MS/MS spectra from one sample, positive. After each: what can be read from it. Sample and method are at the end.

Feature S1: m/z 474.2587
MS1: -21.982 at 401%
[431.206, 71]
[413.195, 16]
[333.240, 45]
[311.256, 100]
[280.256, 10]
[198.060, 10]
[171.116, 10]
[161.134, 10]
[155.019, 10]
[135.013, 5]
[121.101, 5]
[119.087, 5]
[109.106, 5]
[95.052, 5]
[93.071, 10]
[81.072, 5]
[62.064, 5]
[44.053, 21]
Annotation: Best ion formula, uncertain: C23H41NO7P+. This scan alone may not settle the call. Elutes at 3.1 min.

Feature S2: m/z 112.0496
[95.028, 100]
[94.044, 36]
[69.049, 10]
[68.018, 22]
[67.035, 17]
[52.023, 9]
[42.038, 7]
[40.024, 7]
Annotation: Best ion formula, uncertain: C4H6N3O+. The call may need more than this one scan. Some main peaks are unassigned, so the spectrum may be mixed. Elutes at 3.1 min.

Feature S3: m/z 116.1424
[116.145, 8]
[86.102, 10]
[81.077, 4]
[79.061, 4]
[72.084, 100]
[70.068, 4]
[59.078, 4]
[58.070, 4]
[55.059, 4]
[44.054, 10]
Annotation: Best ion formula, uncertain: C7H18N+. The call may need more than this one scan. Some main peaks are unassigned, so the spectrum may be mixed. Elutes at 3.1 min.

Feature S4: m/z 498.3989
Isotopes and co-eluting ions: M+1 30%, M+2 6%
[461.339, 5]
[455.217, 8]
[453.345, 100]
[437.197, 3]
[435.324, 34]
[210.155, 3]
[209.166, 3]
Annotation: Best ion formula, uncertain: C25H56NO8+. The call may need more than this one scan. Confidence 0.66. Elutes at 3.0 min.
Candidates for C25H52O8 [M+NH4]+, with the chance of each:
- CCCCCCCCCCCOCCOCCOCCOCCOCCOCCOCCO 0.41
- not listed 0.59
Peaks:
- 453.345: C23H49O8+

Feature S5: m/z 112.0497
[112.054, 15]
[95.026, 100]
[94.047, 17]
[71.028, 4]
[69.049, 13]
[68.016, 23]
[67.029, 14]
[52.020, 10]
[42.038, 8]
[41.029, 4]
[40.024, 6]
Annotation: Mass differences fit CH3NO to 67.029. By mass alone: 67.029 C3H3N2+. Elutes at 3.1 min.

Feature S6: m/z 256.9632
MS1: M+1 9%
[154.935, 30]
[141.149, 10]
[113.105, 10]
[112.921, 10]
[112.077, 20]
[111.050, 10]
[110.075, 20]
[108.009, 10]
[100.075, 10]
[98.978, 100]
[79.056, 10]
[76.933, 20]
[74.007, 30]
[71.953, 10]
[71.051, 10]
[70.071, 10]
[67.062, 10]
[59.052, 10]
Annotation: No annotation. Elutes at 3.1 min.

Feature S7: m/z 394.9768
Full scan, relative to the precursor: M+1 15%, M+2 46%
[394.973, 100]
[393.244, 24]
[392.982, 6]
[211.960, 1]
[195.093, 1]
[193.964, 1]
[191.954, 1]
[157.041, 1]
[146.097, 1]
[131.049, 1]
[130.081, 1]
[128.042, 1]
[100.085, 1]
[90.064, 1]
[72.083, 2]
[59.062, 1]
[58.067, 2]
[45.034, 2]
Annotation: By mass alone: 72.083 C4H10N+, 58.067 C3H8N+, 45.034 C2H5O+. Elutes at 3.1 min.

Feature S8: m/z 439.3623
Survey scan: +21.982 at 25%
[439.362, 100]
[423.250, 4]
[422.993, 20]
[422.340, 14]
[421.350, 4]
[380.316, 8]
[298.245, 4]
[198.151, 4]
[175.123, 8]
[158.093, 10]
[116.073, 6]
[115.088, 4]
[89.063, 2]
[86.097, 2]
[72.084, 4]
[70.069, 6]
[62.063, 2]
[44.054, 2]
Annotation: Mass differences fit NH3 to 422.340. By mass alone: 116.073 C5H10NO2+, 115.088 C5H11N2O+, 86.097 C5H12N+. Elutes at 3.1 min.

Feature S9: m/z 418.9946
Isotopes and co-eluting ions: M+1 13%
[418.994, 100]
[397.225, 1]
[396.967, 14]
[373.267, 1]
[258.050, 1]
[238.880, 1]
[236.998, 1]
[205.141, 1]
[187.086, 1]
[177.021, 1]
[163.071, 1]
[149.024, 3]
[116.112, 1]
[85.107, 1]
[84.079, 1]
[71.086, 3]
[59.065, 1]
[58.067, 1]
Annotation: By mass alone: 71.086 C5H11+, 58.067 C3H8N+. Elutes at 3.1 min.

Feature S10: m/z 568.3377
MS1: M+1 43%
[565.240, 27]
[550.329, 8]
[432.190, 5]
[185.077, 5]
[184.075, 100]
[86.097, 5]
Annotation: Tentatively the lipid LPC 22:6 (C30H50NO7P, [M+H]+). Confidence 0.58. Elutes at 3.0 min.
Peaks:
- 86.097: C5H12N+
- 184.075: C5H15NO4P+
- 550.329: C30H49NO6P+

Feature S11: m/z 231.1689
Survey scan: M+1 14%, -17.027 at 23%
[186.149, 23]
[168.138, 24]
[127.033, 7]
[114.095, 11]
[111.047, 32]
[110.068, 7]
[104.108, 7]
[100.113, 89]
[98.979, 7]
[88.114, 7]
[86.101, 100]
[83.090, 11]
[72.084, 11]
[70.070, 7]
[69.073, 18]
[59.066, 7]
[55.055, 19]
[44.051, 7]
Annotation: The ion is C11H23N2O3+. This scan alone may not settle the call. Some main peaks are unassigned, so the spectrum may be mixed. Elutes at 3.0 min.

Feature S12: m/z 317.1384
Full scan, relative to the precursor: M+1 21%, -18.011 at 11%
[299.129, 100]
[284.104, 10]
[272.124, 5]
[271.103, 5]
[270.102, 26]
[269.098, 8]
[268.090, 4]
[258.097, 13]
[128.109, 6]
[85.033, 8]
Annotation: Candidate ion formulas, none certain: C19H17N4O+ (52% of fragment height). Elutes at 3.1 min.

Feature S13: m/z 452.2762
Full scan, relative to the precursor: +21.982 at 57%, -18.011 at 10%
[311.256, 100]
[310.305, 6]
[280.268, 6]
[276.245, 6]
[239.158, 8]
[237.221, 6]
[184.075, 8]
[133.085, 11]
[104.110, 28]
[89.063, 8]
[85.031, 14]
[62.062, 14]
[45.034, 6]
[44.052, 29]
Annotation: The ion is C21H43NO7P+. Elutes at 3.0 min.

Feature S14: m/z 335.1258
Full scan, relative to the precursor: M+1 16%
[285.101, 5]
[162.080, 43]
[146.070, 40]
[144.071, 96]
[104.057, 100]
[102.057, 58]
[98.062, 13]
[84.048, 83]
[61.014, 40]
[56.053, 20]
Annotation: By mass alone: 102.057 C4H8NO2+, 98.062 C5H8NO+. Elutes at 3.0 min.

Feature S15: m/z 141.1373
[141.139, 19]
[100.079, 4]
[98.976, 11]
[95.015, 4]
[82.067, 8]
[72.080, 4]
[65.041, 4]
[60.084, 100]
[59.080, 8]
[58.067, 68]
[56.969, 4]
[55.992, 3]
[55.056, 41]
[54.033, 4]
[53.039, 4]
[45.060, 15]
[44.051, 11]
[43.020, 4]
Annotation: Unassigned. Elutes at 3.0 min.

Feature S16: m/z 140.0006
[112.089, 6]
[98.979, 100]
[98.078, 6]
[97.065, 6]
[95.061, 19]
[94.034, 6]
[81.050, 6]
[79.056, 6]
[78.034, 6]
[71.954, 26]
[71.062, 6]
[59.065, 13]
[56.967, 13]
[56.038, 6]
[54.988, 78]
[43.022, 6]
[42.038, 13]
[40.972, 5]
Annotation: Likely inorganic or metal-containing ion. This scan alone may not settle the call. Confidence 0.78. Elutes at 3.0 min.

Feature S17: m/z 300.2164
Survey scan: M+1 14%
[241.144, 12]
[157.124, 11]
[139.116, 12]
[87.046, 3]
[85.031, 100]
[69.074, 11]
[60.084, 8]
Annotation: Best ion formula, uncertain: C16H30NO4+. The call may need more than this one scan. Some main peaks are unassigned, so the spectrum may be mixed. Elutes at 3.0 min.

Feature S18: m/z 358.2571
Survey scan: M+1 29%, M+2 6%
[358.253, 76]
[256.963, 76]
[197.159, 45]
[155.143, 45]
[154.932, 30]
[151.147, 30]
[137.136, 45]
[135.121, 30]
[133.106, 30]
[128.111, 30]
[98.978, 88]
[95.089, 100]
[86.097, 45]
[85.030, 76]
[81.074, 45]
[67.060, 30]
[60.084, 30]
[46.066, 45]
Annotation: By mass alone: 86.097 C5H12N+, 85.030 C4H5O2+, 46.066 C2H8N+. Elutes at 3.1 min.

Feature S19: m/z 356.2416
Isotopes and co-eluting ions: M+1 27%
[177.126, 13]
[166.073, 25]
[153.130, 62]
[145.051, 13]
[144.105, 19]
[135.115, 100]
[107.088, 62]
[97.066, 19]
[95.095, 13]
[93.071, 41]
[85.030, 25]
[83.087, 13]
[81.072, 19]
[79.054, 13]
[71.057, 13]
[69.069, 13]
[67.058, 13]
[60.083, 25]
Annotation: Likely formula C19H33NO5 ([M+H]+, ion C19H34NO5+). This scan alone may not settle the call. Confidence 0.88. Elutes at 3.1 min.
Peaks:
- 69.069: C5H9+
- 79.054: C6H7+
- 81.072: C6H9+
- 83.087: C6H11+
- 85.030: C4H5O2+
- 93.071: C7H9+
- 97.066: C6H9O+
- 107.088: C8H11+
- 144.105: C7H14NO2+
- 145.051: C6H9O4+
- 153.130: C10H17O+
- 166.073: C5H12NO5+

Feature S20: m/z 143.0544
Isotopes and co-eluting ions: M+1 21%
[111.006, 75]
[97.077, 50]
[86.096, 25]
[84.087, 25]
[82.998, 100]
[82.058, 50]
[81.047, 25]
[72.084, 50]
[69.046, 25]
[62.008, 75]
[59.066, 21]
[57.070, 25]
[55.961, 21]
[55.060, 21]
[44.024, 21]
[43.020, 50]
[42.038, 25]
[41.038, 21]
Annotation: By mass alone: 81.047 C4H5N2+, 57.070 C4H9+. Elutes at 3.1 min.

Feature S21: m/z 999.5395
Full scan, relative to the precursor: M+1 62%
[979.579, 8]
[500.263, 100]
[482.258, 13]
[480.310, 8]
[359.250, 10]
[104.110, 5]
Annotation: Likely formula C25H42NO7P ([2M+H]+, ion C50H85N2O14P2+). This ion alone may not settle the call. Confidence 0.71. Elutes at 3.0 min.

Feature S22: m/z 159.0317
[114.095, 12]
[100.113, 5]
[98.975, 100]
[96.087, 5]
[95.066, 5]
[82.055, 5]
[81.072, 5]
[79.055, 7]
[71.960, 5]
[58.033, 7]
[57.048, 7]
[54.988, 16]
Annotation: Likely inorganic or metal-containing ion. This scan alone may not settle the call. Confidence 0.78. Elutes at 3.1 min.

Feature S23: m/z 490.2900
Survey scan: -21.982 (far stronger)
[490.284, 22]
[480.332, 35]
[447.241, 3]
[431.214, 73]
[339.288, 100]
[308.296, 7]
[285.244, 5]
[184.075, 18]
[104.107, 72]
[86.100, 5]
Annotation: Tentatively the lipid LPC 14:0 (C22H46NO7P, [M+Na]+). Confidence 0.58. Elutes at 3.0 min.
Peaks:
- 104.107: C5H14NO+
- 285.244: C17H33O3+
- 339.288: C19H40NaO3+

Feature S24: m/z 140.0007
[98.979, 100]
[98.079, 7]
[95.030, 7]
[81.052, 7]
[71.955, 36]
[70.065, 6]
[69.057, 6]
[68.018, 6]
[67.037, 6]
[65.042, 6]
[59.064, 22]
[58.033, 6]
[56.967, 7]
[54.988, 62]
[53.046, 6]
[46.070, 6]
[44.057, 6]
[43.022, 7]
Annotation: Likely inorganic or metal-containing ion. Confidence 0.80. Elutes at 3.1 min.

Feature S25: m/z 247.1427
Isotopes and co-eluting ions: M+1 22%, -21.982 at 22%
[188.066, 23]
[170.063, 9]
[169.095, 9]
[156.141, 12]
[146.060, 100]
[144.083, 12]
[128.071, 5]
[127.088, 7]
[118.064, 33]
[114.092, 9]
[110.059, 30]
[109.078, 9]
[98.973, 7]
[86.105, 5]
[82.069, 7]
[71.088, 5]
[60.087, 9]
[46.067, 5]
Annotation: The ion is C12H24O3P+. May be an in-source fragment. Some main peaks are unassigned, so the spectrum may be mixed. Elutes at 3.1 min.

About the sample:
Species: Haliotis discus hannai
MS platform: ABI Sciex 5600 TripleTOF
Sample: method: positive ion mode, HILIC; acclimation: 30 °C for 62 days; treatment: 31 °C acute heat for 3 hours; material: hepatopancreas; chromatography: HILIC; Acquity UPLC BEH Amide (100 x 2.1mm, 1.7µm); heat exposure: group H exposure to 31°C for 3hours
Dataset: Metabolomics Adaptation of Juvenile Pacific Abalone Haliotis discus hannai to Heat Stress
